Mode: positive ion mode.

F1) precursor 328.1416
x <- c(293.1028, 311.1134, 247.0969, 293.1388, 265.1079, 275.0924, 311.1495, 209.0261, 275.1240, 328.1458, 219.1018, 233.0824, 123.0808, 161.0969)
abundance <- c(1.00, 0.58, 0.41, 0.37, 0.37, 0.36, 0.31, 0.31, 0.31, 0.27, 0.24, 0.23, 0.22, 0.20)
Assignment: Formula: undetermined. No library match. RT 2.9 min.

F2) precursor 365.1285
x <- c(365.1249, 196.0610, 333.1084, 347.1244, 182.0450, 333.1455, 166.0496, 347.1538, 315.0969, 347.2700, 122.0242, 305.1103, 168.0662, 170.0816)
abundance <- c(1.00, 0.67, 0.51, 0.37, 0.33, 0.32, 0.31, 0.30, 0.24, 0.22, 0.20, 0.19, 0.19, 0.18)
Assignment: Formula: undetermined. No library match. RT 3.0 min.

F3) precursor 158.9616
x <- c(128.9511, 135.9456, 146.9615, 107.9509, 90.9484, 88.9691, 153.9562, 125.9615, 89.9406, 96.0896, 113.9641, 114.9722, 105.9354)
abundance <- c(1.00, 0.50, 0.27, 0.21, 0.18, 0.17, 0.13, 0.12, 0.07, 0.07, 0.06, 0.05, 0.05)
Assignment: Likely inorganic or metal-containing ion. Confidence 0.80. RT 2.8 min.

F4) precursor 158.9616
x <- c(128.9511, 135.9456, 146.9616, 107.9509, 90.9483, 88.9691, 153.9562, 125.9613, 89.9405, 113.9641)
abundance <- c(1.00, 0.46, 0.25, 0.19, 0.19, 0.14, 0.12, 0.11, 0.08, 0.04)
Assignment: Likely inorganic or metal-containing ion. Confidence 0.80. RT 2.1 min.

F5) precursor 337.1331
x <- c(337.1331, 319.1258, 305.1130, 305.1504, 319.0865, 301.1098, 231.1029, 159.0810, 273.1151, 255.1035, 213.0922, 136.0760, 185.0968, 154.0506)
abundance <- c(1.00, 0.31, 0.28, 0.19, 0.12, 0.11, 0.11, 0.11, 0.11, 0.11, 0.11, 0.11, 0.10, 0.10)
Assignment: Small ions: 154.0506 C7H8NO3+. Formula: undetermined. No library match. RT 3.0 min.

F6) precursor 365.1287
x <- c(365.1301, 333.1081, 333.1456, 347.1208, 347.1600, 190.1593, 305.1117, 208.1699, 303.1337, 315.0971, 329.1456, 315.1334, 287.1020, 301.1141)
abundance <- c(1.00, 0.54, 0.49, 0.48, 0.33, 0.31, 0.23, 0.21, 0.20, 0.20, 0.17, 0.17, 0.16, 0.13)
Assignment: Losses from the precursor: H2O to 347.1208, CH2O2 + H2O to 301.1141. Formula: undetermined. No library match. RT 2.8 min.

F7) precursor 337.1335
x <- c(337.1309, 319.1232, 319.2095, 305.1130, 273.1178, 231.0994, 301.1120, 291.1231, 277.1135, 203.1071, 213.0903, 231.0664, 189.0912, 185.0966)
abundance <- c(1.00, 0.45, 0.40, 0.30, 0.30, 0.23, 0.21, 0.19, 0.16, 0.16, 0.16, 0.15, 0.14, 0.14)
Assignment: Losses from the precursor: H2O to 319.1232, C2H4O2 to 277.1135, CH2O2 + H2O to 273.1178. Formula: undetermined. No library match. RT 3.1 min.

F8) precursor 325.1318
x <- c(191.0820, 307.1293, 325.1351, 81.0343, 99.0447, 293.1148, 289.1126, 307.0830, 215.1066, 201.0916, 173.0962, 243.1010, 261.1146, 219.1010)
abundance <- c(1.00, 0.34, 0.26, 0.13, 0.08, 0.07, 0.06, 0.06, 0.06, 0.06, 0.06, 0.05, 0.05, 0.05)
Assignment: Likely calcium adduct ion: CaC10H26N4O3Cl+. Confidence 0.52. RT 3.0 min.

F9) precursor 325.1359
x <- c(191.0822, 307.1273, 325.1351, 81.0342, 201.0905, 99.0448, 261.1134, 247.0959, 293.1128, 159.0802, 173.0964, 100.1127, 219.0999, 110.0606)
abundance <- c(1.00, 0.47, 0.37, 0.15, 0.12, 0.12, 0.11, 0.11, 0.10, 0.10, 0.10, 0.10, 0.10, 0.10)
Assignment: Likely calcium adduct ion: CaC10H27N3O4S+. Confidence 0.59. RT 3.0 min.

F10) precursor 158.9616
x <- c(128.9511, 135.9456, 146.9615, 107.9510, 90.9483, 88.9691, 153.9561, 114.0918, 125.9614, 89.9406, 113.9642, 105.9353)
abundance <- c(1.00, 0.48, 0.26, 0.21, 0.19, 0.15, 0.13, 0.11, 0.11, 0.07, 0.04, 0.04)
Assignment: Likely inorganic or metal-containing ion. Confidence 0.80. RT 2.4 min.

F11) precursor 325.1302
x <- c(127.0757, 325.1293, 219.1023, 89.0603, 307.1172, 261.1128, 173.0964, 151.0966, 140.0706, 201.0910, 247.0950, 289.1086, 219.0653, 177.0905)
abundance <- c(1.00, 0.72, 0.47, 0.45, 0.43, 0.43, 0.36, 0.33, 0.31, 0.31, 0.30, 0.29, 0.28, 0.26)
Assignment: Likely calcium adduct ion: CaC13H26O5Na+. Confidence 0.60. RT 3.1 min.

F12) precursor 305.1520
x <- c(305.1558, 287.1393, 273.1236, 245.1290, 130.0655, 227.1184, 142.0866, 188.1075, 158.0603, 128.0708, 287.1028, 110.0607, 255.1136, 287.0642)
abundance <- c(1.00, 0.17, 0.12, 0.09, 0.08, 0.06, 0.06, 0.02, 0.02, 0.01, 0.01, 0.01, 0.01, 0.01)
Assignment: Small ions: 130.0655 C9H8N+, 110.0607 C6H8NO+. Possible markers: 130.0655 (indole methylene). Formula: undetermined. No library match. RT 2.6 min.

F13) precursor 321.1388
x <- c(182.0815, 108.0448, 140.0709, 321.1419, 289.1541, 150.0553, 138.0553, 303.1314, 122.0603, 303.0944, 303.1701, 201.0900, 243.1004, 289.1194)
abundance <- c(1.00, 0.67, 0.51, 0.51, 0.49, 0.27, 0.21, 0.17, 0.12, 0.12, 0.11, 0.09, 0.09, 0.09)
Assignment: Small ions: 108.0448 C6H6NO+. Candidate ion formulas, none certain: C15H21N4O2S+ (66% of fragment height). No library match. RT 3.1 min.

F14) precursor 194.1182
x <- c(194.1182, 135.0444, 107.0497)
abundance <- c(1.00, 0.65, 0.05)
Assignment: Best ion formula, uncertain: C11H16NO2+. Confidence 0.79. RT 2.1 min.
Annotated peaks: 107.0497 C7H7O+ loss of C4H9NO; 135.0444 C8H7O2+ loss of C3H9N; 194.1182 C11H16NO2+ (precursor)

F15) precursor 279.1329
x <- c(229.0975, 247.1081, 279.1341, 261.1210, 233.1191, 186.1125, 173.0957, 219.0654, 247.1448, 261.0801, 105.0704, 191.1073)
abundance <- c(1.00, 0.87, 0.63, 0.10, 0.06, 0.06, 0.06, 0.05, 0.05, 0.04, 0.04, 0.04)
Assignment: Best ion formula, uncertain: C14H19N2O4+. A better scan would help confirm this. Confidence 0.72. RT 2.9 min.
Annotated peaks: 105.0704 C8H9+ loss of C6H10N2O4; 186.1125 C9H16NO3+ loss of C5H3NO; 191.1073 C12H15O2+ loss of C2H4N2O2; 219.0654 C12H11O4+ loss of C2H8N2; 229.0975 C13H13N2O2+ loss of CH6O2; 247.1081 C13H15N2O3+ loss of CH4O; 279.1341 C14H19N2O4+ (precursor)

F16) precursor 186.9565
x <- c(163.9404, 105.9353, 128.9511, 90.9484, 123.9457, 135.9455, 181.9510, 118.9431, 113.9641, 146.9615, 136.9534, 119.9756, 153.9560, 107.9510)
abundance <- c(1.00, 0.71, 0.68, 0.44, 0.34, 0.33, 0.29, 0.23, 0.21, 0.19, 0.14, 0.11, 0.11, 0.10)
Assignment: Likely inorganic or metal-containing ion. Confidence 0.80. RT 2.2 min.

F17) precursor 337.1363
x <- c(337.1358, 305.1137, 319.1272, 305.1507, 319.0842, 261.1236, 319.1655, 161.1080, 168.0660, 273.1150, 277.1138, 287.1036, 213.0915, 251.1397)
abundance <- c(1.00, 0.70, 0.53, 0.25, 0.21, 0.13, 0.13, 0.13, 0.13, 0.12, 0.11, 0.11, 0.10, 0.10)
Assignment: Losses from the precursor: H2O to 319.1272. Small ions: 161.1080 C10H13N2+. Formula: undetermined. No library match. RT 2.9 min.

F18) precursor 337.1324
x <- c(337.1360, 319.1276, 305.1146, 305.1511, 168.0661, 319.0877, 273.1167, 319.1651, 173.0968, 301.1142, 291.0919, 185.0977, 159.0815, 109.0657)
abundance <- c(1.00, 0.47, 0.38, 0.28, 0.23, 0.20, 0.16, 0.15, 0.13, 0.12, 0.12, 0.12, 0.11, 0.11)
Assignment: Losses from the precursor: C2H6O to 291.0919, CH2O2 + H2O to 273.1167. Small ions: 109.0657 C7H9O+. Formula: undetermined. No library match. RT 2.9 min.

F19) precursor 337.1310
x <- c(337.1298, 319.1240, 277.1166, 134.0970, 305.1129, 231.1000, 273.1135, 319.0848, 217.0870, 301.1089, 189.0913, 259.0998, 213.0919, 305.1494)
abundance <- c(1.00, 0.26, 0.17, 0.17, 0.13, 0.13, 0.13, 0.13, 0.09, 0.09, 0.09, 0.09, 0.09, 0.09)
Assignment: Best ion formula, uncertain: C17H21O7+. Confidence 0.61. RT 3.1 min.
Annotated peaks: 189.0913 C12H13O2+ loss of C5H8O5; 213.0919 C14H13O2+ loss of C3H8O5; 217.0870 C13H13O3+ loss of C4H8O4; 273.1135 C16H17O4+ loss of CH2O2 + H2O; 301.1089 C17H17O5+ loss of 2 H2O; 337.1298 C17H21O7+ (precursor)

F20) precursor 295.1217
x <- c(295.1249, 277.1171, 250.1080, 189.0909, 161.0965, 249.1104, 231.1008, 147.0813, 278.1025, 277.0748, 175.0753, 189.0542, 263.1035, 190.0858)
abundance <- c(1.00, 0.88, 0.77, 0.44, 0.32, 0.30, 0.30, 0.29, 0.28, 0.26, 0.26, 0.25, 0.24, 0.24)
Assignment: Formula: undetermined. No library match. RT 3.0 min.

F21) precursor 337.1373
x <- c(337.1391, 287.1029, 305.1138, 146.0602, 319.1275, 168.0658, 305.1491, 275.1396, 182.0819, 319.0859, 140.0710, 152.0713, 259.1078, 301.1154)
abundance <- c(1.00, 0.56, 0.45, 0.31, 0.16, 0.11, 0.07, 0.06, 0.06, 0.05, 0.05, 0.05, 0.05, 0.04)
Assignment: C16H21N2O6+; most likely C16H20N2O6 as [M+H]+. No structure assigned. Confidence 0.78. RT 2.7 min.
Annotated peaks: 140.0710 C7H10NO2+ loss of C9H11NO4; 146.0602 C9H8NO+ loss of C7H13NO5; 152.0713 C8H10NO2+ loss of C8H11NO4; 168.0658 C8H10NO3+ loss of C8H11NO3; 182.0819 C9H12NO3+ loss of C7H9NO3; 259.1078 C14H15N2O3+ loss of C2H6O3; 275.1396 C15H19N2O3+ loss of CH2O3; 287.1029 C15H15N2O4+ loss of CH6O2; 305.1138 C15H17N2O5+ loss of CH4O; 337.1391 C16H21N2O6+ (precursor)

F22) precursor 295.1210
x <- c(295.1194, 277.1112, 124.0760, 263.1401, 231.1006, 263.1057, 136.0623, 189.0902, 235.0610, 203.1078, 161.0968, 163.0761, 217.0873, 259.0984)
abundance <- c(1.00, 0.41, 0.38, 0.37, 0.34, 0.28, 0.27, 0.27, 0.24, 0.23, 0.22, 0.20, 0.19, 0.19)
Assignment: Likely calcium adduct ion: CaC12H24O4Na+. Confidence 0.55. RT 2.9 min.

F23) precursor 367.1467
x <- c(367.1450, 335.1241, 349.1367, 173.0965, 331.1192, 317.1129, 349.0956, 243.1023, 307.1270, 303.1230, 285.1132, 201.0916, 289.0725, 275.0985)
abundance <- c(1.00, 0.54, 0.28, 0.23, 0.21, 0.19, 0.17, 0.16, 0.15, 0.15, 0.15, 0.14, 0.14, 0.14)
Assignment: Best ion formula, uncertain: C21H20FN2O3+. A better scan would help confirm this. Confidence 0.72. RT 3.1 min.
Annotated peaks: 173.0965 C12H13O+ loss of C9H7FN2O2; 201.0916 C13H13O2+ loss of C8H7FN2O; 243.1023 C15H15O3+ loss of C6H5FN2; 275.0985 C18H12FN2+ loss of C3H8O3; 307.1270 C19H16FN2O+ loss of C2H4O2; 349.1367 C21H18FN2O2+ loss of H2O; 367.1450 C21H20FN2O3+ (precursor)

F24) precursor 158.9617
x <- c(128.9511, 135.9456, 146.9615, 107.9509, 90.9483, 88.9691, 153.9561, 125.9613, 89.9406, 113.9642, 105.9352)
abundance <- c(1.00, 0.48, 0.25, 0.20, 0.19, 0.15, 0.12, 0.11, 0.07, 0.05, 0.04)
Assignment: Likely inorganic or metal-containing ion. Confidence 0.80. RT 2.0 min.

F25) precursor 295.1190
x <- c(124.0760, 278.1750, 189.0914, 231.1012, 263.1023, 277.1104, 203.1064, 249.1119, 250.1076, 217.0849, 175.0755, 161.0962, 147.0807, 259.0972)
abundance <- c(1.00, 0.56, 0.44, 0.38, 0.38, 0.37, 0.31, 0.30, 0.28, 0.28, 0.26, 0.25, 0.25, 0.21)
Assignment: Losses from the precursor: H2O to 277.1104. Formula: undetermined. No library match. RT 3.1 min.

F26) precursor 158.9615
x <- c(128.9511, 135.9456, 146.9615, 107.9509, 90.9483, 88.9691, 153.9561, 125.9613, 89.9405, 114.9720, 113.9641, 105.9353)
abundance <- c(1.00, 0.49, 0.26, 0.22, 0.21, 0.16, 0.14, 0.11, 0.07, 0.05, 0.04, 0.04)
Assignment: Likely inorganic or metal-containing ion. Confidence 0.80. RT 2.3 min.

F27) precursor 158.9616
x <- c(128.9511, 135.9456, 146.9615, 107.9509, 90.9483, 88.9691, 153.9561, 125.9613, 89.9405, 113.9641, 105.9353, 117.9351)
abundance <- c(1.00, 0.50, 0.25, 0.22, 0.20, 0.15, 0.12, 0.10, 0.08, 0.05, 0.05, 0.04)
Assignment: Likely inorganic or metal-containing ion. Confidence 0.80. RT 2.2 min.

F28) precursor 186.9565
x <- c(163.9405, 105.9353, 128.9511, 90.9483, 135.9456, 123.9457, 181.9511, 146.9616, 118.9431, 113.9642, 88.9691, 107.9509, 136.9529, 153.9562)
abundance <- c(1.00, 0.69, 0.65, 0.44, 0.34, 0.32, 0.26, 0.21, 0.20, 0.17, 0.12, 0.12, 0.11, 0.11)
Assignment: Likely inorganic or metal-containing ion. Confidence 0.80. RT 2.3 min.

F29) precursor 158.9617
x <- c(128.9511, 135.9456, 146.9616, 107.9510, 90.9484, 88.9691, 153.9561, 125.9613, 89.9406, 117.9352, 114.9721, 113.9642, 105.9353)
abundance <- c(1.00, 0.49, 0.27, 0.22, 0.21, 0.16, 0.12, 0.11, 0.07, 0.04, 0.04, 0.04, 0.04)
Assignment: Likely inorganic or metal-containing ion. Confidence 0.80. RT 2.5 min.

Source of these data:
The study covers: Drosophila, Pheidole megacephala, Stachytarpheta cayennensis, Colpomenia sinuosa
Mass spectrometer: Q Exactive
Latitude and longitude as deposited: 21.63 N, 158.04 W
Extract: methanol (100%)
Material: seawater dissolved organic matter
Method: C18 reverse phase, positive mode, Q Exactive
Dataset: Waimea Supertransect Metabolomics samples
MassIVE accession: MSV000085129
